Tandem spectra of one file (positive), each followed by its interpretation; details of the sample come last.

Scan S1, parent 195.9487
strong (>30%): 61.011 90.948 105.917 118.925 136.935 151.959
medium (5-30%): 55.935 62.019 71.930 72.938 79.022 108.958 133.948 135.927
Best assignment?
Reads as inorganic or metal-containing ion. (p = 0.80). Elutes at 89 s.

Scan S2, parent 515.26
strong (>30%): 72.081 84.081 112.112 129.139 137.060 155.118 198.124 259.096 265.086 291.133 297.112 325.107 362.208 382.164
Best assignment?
Likely formula C27H35N3O7 ([M+H]+, ion C27H36N3O7+). The selected precursor is its M+1 isotope peak. (p = 0.72). Elutes at 89 s.

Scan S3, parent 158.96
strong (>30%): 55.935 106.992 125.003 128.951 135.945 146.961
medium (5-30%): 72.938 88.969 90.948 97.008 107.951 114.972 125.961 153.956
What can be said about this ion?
Reads as inorganic or metal-containing ion. (p = 0.80). Elutes at 90 s.

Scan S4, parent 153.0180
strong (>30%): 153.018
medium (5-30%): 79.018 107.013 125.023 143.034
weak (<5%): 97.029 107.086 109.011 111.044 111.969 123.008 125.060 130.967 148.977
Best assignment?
By mass alone: 125.023 C6H5O3+, 97.029 C5H5O2+, 79.018 C5H3O+. Elutes at 91 s.

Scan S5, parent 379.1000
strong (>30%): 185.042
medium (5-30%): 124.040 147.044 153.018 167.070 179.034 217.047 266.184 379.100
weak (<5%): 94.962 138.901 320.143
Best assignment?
By mass alone: 124.040 C6H6NO2+. Elutes at 91 s.

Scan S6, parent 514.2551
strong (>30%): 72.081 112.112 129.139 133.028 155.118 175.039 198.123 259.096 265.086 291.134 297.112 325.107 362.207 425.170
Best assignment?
By mass alone: 155.118 C8H15N2O+, 129.139 C7H17N2+, 112.112 C7H14N+, 72.081 C4H10N+. Elutes at 92 s.

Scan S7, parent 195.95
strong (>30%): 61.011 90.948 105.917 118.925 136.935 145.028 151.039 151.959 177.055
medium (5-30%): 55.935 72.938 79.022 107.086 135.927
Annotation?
Reads as iron adduct ion (FeC4H4N4S+). (p = 0.97). Elutes at 92 s.

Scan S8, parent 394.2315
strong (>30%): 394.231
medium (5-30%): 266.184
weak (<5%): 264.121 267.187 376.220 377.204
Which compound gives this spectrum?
No confident match or formula. Elutes at 94 s.

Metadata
Organism: Euphorbiaceae
Mass spectrometer: Q-Exactive Plus
Preparation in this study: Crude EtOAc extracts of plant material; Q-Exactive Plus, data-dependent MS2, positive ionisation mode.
Sample metadata: extract: ethyl acetate; setting: New Caledonia; method: Q-Exactive Plus, ddMS2, positive mode; material: plant crude extract
Title: New Caledonian Euphorbiaceae part1
